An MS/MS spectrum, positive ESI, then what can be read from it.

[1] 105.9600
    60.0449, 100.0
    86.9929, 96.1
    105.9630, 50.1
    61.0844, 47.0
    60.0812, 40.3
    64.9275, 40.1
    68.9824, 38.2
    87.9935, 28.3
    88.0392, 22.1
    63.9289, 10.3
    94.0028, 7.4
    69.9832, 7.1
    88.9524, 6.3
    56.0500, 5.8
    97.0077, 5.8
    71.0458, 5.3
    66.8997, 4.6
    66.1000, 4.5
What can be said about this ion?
No annotation. RT = 0.2 min

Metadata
Sample origin: Mus musculus
Acquired on: Q Exactive
Preparation in this study: Fecal pellets extracted in 50% methanol with bead homogenization, dried and resuspended in 50% methanol with sulfadimethoxine. Injected 5 uL on a C18 Kinetex column, water/acetonitrile with formic acid, Q Exactive positive mode DDA.
Social defeat: SHC
Method: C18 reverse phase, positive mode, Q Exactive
Latitude and longitude as deposited: 40.10 N, 107.25 W
Material: feces
Setting: chronic disruption of rhythms
Treatment: vehicle (borate-buffered saline)
Strain: C57BL/6N
Time: day 48
Dataset: ONR Primary - Stool
MassIVE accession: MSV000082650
